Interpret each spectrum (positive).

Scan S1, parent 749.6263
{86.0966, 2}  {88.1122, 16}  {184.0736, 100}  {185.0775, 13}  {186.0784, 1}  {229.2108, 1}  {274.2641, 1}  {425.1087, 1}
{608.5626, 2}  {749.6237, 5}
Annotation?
Likely the lipid PC O-34:0 (C42H86NO7P, [M+H]+). What was isolated is the M+1 isotope of that ion.

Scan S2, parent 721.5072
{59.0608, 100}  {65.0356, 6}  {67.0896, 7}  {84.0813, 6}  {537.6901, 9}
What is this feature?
Fragments with one fitting formula: 84.0813 C5H10N+, 59.0608 C2H7N2+. No confident formula. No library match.

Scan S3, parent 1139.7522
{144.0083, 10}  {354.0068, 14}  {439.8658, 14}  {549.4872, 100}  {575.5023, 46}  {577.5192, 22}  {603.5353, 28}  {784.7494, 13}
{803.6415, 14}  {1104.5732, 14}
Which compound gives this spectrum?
Ion C59H113O16P2+, likely [M+H]+ of C59H112O16P2; structure open. Much of the strong signal is not assigned to this ion.

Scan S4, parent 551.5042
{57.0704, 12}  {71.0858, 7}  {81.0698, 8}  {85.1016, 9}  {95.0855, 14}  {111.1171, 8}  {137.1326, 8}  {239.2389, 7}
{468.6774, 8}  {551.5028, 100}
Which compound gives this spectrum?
Best ion formula, uncertain: C35H67O4+. Class: Glycerolipids.
Annotated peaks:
  551.5028 precursor
  137.1326 C10H17+
  111.1171 C8H15+
  95.0855 C7H11+
  85.1016 C6H13+
  81.0698 C6H9+
  71.0858 C5H11+
  57.0704 C4H9+

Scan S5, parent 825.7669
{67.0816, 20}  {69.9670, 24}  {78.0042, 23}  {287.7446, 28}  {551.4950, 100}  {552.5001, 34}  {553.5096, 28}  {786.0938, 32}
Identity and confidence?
Best ion formula, uncertain: C50H101N2O6+.

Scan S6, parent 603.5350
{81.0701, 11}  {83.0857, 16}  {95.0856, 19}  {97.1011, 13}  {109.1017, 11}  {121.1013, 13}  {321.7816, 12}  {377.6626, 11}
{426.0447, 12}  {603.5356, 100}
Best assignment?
Best ion formula, uncertain: C39H71O4+.
Annotated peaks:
  603.5356 precursor
  121.1013 C9H13+
  109.1017 C8H13+
  97.1011 C7H13+
  95.0856 C7H11+
  83.0857 C6H11+
  81.0701 C6H9+

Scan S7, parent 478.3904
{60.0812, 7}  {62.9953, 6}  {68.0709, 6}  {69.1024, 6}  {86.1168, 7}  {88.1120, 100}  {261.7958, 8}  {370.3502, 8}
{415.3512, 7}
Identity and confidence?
Best ion formula, uncertain: C29H52NO4+. Class: Steroids and steroid derivatives.
Annotated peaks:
  88.1120 C5H14N+
  60.0812 C3H10N+

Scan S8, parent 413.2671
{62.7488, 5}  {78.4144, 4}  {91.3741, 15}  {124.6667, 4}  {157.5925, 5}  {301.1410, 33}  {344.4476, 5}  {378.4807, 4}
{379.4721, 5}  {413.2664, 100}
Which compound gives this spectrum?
Ion formula C24H38NaO4+; adduct and structure open. A better scan would help confirm this.

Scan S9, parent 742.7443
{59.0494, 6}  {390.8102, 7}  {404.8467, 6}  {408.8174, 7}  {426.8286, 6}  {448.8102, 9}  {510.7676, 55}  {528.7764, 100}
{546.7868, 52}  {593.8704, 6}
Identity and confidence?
Fragments with one fitting formula: 59.0494 C3H7O+. No confident formula. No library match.

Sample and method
Organism or sample type: Homo sapiens
MS platform: Thermo Q Exactive Orbitrap
Material: LNCaP AI cells
Method: positive polarity, reversed-phase C18
Extract: butanol-methanol (1:1)
Strain: LNCaP AI
Sample: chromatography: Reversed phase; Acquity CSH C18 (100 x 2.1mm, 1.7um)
Dataset: THEM6-mediated lipid remodelling sustains stress resistance in cancer
